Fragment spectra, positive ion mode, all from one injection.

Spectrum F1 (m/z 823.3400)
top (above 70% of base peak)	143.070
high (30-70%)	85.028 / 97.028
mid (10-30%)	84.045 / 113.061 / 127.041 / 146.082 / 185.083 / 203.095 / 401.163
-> Low-mass fragments fit 85.028 C4H5O2+, 84.045 C4H6NO+. tR 1.1 min.

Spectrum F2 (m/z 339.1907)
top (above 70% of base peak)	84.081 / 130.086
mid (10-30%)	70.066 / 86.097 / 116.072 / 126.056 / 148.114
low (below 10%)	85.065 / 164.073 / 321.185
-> Low-mass fragments fit 116.072 C5H10NO2+, 86.097 C5H12N+, 85.065 C5H9O+, 84.081 C5H10N+, 70.066 C4H8N+. Commonly read as 86.097 (leucine or isoleucine immonium), 84.081 (lysine or pipecolate immonium), 70.066 (proline immonium), though other structures fit. Tentative formulas, best first: C17H27N2O5+ (63% of fragment height). tR 1.1 min.

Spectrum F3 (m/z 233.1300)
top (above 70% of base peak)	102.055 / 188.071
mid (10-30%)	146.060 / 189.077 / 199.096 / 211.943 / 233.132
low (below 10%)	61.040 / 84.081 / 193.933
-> [M+H]+ of C13H16N2O2; best candidate, uncertain: 2-(dimethylamino)-3-(1H-indol-3-yl)propanoic acid, CN(C)C(Cc1c[nH]c2ccccc12)C(=O)O. Likely class: Indoles and derivatives. tR 1.1 min.
Structure candidates for C13H16N2O2 [M+H]+, most likely first: 0.69 2-(dimethylamino)-3-(1H-indol-3-yl)propanoic acid, CN(C)C(Cc1c[nH]c2ccccc12)C(=O)O; 0.31 not listed
Assigned peaks: 188.071 C11H10NO2+ loss of C2H7N; 146.060 C9H8NO+ loss of C4H9NO; 102.055 C4H8NO2+; 84.081 C5H10N+

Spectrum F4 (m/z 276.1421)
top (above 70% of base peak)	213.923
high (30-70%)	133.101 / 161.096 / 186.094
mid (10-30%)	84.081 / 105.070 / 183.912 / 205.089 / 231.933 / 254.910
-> Best ion formula, uncertain: C12H22NO6+. This spectrum alone may not be enough to confirm it. Much of the strong signal is not assigned to this ion. tR 1.1 min.

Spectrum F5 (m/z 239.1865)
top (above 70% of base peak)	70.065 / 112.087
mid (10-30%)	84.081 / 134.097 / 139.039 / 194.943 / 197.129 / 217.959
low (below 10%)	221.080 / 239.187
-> Low-mass fragments fit 134.097 C9H12N+, 84.081 C5H10N+, 70.065 C4H8N+. Commonly read as 70.065 (proline immonium), though other structures fit. tR 1.1 min.

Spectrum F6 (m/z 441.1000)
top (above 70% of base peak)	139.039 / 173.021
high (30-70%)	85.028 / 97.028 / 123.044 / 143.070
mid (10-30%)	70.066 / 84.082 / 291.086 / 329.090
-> Low-mass fragments fit 85.028 C4H5O2+, 84.082 C5H10N+, 70.066 C4H8N+. Commonly read as 84.082 (lysine or pipecolate immonium), 70.066 (proline immonium), though other structures fit. tR 1.1 min.

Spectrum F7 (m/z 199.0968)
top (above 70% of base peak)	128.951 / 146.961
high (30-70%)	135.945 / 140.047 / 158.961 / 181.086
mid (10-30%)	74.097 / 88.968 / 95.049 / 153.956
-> The ion is C10H15O4+. A better scan would help confirm this. Much of the strong signal is not assigned to this ion. tR 1.1 min.

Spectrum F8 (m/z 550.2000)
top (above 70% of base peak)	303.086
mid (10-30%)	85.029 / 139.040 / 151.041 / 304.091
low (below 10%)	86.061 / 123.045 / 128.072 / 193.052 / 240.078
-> Low-mass fragments fit 86.061 C4H8NO+, 85.029 C4H5O2+. tR 1.2 min.

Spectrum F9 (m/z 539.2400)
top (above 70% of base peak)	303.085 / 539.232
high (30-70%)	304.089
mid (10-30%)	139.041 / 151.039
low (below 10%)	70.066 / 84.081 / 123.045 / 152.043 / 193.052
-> Low-mass fragments fit 123.045 C7H7O2+, 84.081 C5H10N+. tR 1.2 min.

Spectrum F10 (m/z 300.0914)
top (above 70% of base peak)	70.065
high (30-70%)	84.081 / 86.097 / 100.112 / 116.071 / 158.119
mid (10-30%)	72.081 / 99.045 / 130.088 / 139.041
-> Low-mass fragments fit 116.071 C5H10NO2+, 100.112 C6H14N+, 99.045 C5H7O2+, 86.097 C5H12N+, 84.081 C5H10N+, 72.081 C4H10N+, 70.065 C4H8N+. Commonly read as 86.097 (leucine or isoleucine immonium), 84.081 (lysine or pipecolate immonium), 70.065 (proline immonium), though other structures fit. tR 1.3 min.

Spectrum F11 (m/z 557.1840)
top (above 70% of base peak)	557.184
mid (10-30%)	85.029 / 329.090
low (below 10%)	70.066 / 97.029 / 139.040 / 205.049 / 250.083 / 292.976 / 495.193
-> Low-mass fragments fit 139.040 C7H7O3+, 97.029 C5H5O2+, 85.029 C4H5O2+, 70.066 C4H8N+. Commonly read as 70.066 (proline immonium), though other structures fit. tR 1.3 min.

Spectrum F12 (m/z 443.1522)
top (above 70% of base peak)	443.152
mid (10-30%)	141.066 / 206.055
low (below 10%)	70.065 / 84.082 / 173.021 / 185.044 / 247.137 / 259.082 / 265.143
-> Low-mass fragments fit 84.082 C5H10N+, 70.065 C4H8N+. Commonly read as 84.082 (lysine or pipecolate immonium), 70.065 (proline immonium), though other structures fit. tR 1.4 min.

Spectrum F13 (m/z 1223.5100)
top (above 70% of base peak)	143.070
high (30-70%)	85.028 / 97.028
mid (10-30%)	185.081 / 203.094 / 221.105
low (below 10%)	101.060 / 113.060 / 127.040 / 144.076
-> Low-mass fragments fit 85.028 C4H5O2+. tR 1.4 min.

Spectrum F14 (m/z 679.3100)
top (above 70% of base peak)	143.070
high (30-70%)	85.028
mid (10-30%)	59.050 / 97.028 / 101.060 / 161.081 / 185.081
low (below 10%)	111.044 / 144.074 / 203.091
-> Low-mass fragments fit 85.028 C4H5O2+, 59.050 C3H7O+. tR 1.4 min.

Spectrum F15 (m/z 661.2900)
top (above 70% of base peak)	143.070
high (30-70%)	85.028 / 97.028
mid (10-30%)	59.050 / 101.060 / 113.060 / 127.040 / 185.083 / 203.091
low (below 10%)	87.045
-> Best ion formula, uncertain: C27H49O18+. tR 1.4 min.
Assigned peaks: 203.091 C9H15O5+; 143.070 C7H11O3+; 113.060 C6H9O2+; 101.060 C5H9O2+; 97.028 C5H5O2+; 87.045 C4H7O2+; 85.028 C4H5O2+; 59.050 C3H7O+

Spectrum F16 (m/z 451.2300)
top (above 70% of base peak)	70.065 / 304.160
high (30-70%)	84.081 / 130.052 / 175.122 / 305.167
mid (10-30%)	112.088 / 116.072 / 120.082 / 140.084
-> Low-mass fragments fit 120.082 C8H10N+, 84.081 C5H10N+, 70.065 C4H8N+. Commonly read as 120.082 (phenylalanine immonium), 84.081 (lysine or pipecolate immonium), 70.065 (proline immonium), though other structures fit. tR 1.4 min.

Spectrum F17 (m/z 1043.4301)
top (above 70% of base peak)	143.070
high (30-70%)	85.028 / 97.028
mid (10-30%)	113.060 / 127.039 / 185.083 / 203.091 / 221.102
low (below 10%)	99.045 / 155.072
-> Low-mass fragments fit 99.045 C5H7O2+, 85.028 C4H5O2+. tR 1.5 min.

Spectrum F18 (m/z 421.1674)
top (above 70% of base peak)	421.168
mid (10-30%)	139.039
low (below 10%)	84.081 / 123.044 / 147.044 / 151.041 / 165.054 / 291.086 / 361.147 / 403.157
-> Mass differences fit H2O to 403.157, C2H4O2 to 361.147. Low-mass fragments fit 84.081 C5H10N+. Commonly read as 84.081 (lysine or pipecolate immonium), though other structures fit. tR 1.5 min.

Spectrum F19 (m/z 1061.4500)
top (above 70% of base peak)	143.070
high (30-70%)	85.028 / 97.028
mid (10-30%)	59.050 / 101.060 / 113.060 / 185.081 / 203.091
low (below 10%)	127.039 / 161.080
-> Low-mass fragments fit 85.028 C4H5O2+, 59.050 C3H7O+. tR 1.5 min.

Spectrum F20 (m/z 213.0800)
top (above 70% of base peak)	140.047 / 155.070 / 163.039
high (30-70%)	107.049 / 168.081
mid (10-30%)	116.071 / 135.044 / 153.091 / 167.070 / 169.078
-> Not annotated. tR 1.5 min.

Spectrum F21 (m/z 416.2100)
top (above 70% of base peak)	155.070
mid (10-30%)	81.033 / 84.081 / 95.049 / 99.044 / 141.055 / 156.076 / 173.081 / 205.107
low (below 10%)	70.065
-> Ion C16H34NO11+, likely [M+NH4]+ of C16H30O11; structure open. Likely class: Organooxygen compounds. tR 1.5 min.
Assigned peaks: 205.107 C9H17O5+; 173.081 C8H13O4+; 155.070 C8H11O3+; 141.055 C7H9O3+; 99.044 C5H7O2+; 95.049 C6H7O+; 81.033 C5H5O+

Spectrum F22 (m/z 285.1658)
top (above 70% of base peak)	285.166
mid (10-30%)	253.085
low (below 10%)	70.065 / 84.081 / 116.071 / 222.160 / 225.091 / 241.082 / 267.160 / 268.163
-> Low-mass fragments fit 84.081 C5H10N+, 70.065 C4H8N+. Commonly read as 84.081 (lysine or pipecolate immonium), 70.065 (proline immonium), though other structures fit. tR 1.5 min.

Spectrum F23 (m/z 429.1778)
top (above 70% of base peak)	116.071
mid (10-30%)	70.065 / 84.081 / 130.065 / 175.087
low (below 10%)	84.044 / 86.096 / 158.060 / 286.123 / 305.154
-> Best ion formula, uncertain: C21H25N4O6+. Likely class: Carboxylic acids and derivatives. tR 1.5 min.
Assigned peaks: 286.123 C20H16NO+; 175.087 C10H11N2O+; 158.060 C10H8NO+; 130.065 C9H8N+; 116.071 C5H10NO2+; 86.096 C5H12N+; 84.081 C5H10N+; 84.044 C4H6NO+; 70.065 C4H8N+

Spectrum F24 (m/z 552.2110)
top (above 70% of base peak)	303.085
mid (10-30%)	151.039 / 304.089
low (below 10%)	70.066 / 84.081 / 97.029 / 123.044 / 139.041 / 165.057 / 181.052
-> Best ion formula, uncertain: C26H34NO12+. tR 1.6 min.
Assigned peaks: 303.085 C16H15O6+; 151.039 C8H7O3+; 123.044 C7H7O2+; 97.029 C5H5O2+

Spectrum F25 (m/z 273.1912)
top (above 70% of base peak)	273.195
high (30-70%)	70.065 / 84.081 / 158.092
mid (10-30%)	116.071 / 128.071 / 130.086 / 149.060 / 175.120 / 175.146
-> Tentative formulas, best first: C12H25N4O3+ (67% of fragment height). Top candidate: [M+H]+ of C12H24N4O3. Assuming C12H25N4O3+: assigned ions: 175.120 C6H15N4O2+, 158.092 C6H12N3O2+, 149.060 C9H9O2+, 130.086 C6H12NO2+, 128.071 C6H10NO2+, 116.071 C5H10NO2+, 84.081 C5H10N+, 70.065 C4H8N+. tR 1.6 min.

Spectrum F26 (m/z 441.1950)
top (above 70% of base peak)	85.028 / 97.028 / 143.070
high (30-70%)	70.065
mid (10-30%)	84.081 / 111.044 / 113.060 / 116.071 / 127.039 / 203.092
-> Low-mass fragments fit 116.071 C5H10NO2+, 85.028 C4H5O2+, 84.081 C5H10N+, 70.065 C4H8N+. Commonly read as 84.081 (lysine or pipecolate immonium), 70.065 (proline immonium), though other structures fit. Tentative formulas, best first: C23H29N4O3S+ (100% of fragment height). tR 1.6 min.

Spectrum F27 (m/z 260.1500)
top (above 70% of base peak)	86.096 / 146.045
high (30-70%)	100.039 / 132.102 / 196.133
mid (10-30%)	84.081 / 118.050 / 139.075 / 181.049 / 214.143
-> Ion C12H22NO5+, likely [M+H]+ of C12H21NO5; structure open. Likely class: Carboxylic acids and derivatives. tR 1.6 min.
Assigned peaks: 214.143 C11H20NO3+ loss of CH2O2; 196.133 C11H18NO2+ loss of CH2O2 + H2O; 146.045 C5H8NO4+; 139.075 C8H11O2+; 132.102 C6H14NO2+; 118.050 C4H8NO3+; 100.039 C4H6NO2+; 86.096 C5H12N+; 84.081 C5H10N+

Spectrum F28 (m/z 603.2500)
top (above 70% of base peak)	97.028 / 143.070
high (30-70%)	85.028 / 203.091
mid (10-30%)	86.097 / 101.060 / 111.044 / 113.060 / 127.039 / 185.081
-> Low-mass fragments fit 101.060 C5H9O2+, 86.097 C5H12N+, 85.028 C4H5O2+. tR 1.6 min.

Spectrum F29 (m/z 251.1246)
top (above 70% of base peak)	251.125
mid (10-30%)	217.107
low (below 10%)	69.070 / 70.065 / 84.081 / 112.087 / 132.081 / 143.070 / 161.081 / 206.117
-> Low-mass fragments fit 84.081 C5H10N+, 70.065 C4H8N+, 69.070 C5H9+. Commonly read as 84.081 (lysine or pipecolate immonium), 70.065 (proline immonium), though other structures fit. tR 1.6 min.

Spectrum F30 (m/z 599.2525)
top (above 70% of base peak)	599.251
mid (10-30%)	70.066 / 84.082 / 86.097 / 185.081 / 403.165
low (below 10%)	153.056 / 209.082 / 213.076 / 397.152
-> Low-mass fragments fit 86.097 C5H12N+, 84.082 C5H10N+, 70.066 C4H8N+. Commonly read as 86.097 (leucine or isoleucine immonium), 84.082 (lysine or pipecolate immonium), 70.066 (proline immonium), though other structures fit. tR 1.7 min.

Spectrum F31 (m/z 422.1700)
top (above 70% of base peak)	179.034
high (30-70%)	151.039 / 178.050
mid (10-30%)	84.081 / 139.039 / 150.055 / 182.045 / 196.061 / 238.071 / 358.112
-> Low-mass fragments fit 84.081 C5H10N+. tR 1.7 min.

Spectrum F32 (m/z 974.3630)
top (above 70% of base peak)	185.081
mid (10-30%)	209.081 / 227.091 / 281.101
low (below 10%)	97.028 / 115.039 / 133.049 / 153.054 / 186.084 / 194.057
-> Best ion formula, uncertain: C40H64NO26+. tR 1.7 min.
Assigned peaks: 281.101 C14H17O6+; 227.091 C11H15O5+; 209.081 C11H13O4+; 185.081 C9H13O4+; 153.054 C8H9O3+; 133.049 C5H9O4+; 115.039 C5H7O3+; 97.028 C5H5O2+

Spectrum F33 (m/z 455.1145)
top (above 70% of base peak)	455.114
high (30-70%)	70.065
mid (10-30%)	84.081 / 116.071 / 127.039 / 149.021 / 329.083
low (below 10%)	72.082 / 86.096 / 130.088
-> Low-mass fragments fit 116.071 C5H10NO2+, 86.096 C5H12N+, 84.081 C5H10N+, 72.082 C4H10N+, 70.065 C4H8N+. Commonly read as 86.096 (leucine or isoleucine immonium), 84.081 (lysine or pipecolate immonium), 70.065 (proline immonium), though other structures fit. tR 1.8 min.

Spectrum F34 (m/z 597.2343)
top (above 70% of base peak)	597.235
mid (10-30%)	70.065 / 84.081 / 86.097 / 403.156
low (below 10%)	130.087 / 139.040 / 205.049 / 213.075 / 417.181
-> Low-mass fragments fit 86.097 C5H12N+, 84.081 C5H10N+, 70.065 C4H8N+. Commonly read as 86.097 (leucine or isoleucine immonium), 84.081 (lysine or pipecolate immonium), 70.065 (proline immonium), though other structures fit. tR 1.8 min.

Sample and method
Organism: Homo sapiens
Mass spectrometer: Q Exactive
Preparation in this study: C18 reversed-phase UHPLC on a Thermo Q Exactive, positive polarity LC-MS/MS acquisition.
Sample: material: feces; method: C18 RP-UHPLC, positive mode, Q Exactive
Project: ONR HumanStudy
Keywords: Sleep
